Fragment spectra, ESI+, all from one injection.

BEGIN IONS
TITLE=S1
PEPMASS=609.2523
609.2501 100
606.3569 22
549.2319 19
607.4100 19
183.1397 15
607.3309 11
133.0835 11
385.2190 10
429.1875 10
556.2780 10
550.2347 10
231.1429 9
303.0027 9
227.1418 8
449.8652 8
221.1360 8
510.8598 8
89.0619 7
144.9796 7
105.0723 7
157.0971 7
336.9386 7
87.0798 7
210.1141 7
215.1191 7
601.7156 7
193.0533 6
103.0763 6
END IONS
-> Best ion formula, uncertain: C28H42NaO13+. A better scan would help confirm this. Observed at 4.8 min.

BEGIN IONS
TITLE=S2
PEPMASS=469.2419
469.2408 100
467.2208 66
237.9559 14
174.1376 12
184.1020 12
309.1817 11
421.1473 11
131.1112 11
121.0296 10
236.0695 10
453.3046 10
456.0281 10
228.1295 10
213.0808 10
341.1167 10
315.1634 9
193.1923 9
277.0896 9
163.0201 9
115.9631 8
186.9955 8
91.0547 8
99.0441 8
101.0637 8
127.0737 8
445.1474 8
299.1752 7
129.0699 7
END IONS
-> Low-mass fragments fit 129.0699 C10H9+, 99.0441 C5H7O2+, 91.0547 C7H7+. Observed at 4.8 min.

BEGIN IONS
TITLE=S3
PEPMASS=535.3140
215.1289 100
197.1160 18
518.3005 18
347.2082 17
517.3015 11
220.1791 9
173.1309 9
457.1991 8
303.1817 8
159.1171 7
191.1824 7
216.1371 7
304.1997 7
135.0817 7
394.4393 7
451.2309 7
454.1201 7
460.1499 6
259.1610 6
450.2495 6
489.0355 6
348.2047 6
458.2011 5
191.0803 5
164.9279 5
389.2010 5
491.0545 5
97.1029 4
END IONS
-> Neutral losses: H2O to 517.3015. Low-mass fragments fit 159.1171 C12H15+. Observed at 4.8 min.

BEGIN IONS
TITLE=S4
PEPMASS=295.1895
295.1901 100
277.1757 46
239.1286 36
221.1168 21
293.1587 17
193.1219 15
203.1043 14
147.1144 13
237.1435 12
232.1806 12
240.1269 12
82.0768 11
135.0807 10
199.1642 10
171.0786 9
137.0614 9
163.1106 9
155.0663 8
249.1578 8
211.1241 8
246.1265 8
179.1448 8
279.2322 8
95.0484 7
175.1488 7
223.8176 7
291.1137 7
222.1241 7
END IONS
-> Best ion formula, uncertain: C17H27O4+. Observed at 4.9 min.

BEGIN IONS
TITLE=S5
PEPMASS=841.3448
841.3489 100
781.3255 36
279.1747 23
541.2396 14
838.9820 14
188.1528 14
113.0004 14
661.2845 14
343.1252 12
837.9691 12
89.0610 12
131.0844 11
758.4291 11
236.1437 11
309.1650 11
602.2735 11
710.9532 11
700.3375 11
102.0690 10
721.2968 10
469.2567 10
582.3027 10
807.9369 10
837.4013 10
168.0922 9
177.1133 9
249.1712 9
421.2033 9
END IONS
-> Neutral losses: C2H4O2 to 781.3255. Observed at 5.1 min.

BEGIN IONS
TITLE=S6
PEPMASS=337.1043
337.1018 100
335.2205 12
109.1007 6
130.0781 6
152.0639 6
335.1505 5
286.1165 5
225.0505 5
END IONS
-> Best ion formula, uncertain: C18H18NaO5+. Observed at 5.5 min.

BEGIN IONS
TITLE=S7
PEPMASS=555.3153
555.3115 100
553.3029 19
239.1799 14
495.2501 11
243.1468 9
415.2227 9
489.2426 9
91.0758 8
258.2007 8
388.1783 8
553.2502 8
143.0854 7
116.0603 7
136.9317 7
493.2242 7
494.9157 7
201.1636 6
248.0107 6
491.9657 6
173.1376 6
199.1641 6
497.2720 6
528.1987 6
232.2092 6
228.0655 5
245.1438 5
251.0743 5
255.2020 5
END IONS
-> Low-mass fragments fit 143.0854 C11H11+, 91.0758 C4H11O2+. Observed at 5.7 min.

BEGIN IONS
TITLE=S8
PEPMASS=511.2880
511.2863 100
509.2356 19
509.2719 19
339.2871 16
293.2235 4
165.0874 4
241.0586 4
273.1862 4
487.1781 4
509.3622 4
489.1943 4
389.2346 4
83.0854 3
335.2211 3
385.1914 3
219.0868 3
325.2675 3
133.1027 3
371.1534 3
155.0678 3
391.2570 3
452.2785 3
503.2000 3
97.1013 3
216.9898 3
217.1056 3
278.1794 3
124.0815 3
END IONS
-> Low-mass fragments fit 97.1013 C7H13+, 83.0854 C6H11+. Observed at 5.7 min.

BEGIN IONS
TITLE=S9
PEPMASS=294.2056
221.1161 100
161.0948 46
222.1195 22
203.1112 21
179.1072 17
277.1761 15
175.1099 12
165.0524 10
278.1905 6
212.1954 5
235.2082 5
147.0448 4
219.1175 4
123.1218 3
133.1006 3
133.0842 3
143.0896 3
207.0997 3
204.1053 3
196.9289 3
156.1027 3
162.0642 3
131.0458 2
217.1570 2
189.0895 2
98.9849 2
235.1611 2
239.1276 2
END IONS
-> Ion formula C17H28NO3+; adduct and structure open. A better scan would help confirm this. Observed at 6.0 min.
Peaks: 161.0948: C11H13O+ | 179.1072: C11H15O2+ | 221.1161: C13H17O3+ (C4H11N lost)

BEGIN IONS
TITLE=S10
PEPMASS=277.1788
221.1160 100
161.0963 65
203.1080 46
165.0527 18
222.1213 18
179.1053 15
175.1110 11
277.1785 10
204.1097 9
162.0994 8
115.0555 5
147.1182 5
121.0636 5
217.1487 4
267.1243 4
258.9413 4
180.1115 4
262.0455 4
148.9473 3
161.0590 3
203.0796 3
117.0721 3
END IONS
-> Best ion formula, uncertain: C17H25O3+. This ion alone may not settle the call. Observed at 6.0 min.
Peaks: 121.0636: C8H9O+ | 161.0963: C11H13O+ | 175.1110: C12H15O+ | 179.1053: C11H15O2+ (C6H10O lost) | 221.1160: C13H17O3+ (C4H8 lost) | 277.1785: C17H25O3+ precursor

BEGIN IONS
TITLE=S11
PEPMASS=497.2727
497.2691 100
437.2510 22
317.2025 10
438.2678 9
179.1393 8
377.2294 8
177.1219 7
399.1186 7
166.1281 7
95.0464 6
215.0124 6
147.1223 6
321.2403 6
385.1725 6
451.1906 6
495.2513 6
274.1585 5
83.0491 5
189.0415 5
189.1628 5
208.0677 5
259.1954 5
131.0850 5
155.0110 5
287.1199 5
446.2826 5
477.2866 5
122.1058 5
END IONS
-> Neutral losses: C2H4O2 to 437.2510, C6H8O6 to 321.2403. Low-mass fragments fit 131.0850 C10H11+. Observed at 6.0 min.

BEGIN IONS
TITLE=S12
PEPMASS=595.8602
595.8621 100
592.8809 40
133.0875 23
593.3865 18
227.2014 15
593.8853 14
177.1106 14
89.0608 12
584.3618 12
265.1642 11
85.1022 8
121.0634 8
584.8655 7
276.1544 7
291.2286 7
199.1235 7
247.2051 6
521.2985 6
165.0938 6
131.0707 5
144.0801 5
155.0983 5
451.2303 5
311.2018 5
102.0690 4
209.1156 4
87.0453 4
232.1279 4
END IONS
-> Low-mass fragments fit 144.0801 C10H10N+, 131.0707 C6H11O3+. Observed at 6.3 min.

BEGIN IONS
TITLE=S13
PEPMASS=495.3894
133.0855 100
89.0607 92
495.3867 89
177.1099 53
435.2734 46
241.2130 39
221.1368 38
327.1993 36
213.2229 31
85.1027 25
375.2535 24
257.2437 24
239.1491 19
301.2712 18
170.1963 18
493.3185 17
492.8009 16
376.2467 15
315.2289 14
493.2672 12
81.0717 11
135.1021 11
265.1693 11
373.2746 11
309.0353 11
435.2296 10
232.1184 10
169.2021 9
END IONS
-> Ion formula C26H55O8+; adduct and structure open. A better scan would help confirm this. Observed at 6.6 min.

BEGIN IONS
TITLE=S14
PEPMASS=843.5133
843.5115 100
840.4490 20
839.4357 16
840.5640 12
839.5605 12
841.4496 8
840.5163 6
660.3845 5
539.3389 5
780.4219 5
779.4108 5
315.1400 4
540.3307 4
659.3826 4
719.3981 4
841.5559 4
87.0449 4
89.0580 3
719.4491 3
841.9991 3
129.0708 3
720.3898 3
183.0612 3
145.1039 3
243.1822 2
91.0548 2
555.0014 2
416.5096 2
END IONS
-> Low-mass fragments fit 91.0548 C7H7+, 87.0449 C4H7O2+. Observed at 6.7 min.

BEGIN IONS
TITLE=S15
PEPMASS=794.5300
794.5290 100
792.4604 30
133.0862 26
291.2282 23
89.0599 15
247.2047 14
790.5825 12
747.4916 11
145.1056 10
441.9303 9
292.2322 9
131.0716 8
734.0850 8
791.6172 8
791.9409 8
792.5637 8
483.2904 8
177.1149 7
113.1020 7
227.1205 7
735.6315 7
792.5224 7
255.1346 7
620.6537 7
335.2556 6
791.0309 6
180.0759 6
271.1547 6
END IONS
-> Low-mass fragments fit 133.0862 C6H13O3+, 89.0599 C4H9O2+. Commonly read as 133.0862 (polyethylene glycol unit), 89.0599 (polyethylene glycol unit), though other structures fit. Observed at 6.8 min.

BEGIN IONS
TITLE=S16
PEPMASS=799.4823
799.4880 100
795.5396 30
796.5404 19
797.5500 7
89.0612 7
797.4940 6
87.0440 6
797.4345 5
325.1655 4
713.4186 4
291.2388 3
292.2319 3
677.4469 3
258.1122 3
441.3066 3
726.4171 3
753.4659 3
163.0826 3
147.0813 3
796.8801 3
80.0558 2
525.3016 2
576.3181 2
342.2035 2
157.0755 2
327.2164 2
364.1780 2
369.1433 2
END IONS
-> Low-mass fragments fit 157.0755 C10H9N2+, 87.0440 C4H7O2+. Observed at 6.8 min.

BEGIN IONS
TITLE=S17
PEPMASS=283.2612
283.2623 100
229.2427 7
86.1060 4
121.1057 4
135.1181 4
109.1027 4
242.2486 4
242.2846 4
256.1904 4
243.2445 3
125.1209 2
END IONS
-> Best ion formula, uncertain: C18H35O2+. A better scan would help confirm this. Observed at 7.5 min.

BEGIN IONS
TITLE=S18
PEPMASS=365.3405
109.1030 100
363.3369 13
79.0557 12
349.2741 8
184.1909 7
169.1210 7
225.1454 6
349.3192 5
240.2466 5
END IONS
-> Best ion formula, uncertain: C24H45O2+. A better scan would help confirm this. Much of the strong signal is not assigned to this ion. Observed at 7.8 min.

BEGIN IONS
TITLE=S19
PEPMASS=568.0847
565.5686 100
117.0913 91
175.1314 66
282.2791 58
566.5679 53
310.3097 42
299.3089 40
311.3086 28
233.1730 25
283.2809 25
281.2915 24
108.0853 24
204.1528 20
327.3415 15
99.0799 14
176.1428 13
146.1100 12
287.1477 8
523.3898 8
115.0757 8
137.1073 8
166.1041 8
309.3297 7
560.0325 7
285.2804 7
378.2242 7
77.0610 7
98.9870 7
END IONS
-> Low-mass fragments fit 137.1073 C8H13N2+, 117.0913 C6H13O2+, 115.0757 C6H11O2+. Observed at 9.0 min.

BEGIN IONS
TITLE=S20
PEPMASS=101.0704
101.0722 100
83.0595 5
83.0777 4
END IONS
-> Likely formula C4H8N2O ([M+H]+, ion C4H9N2O+). Observed at 9.4 min.
Peaks: 83.0595: C4H7N2+ (H2O lost)

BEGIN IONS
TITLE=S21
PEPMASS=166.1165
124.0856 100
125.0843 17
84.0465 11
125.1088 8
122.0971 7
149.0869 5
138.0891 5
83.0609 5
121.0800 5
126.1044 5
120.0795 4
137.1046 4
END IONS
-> Best ion formula, uncertain: C8H13N4+. The selected precursor is its M+1 isotope peak. Observed at 9.9 min.

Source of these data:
Species: Homo sapiens
Mass spectrometer: maXis
Study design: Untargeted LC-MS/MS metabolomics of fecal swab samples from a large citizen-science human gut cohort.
Material: feces
Clinical group: unhealthy (not otherwise specified)
Extract: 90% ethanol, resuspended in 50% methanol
Dataset: AmericanGut3K dataset
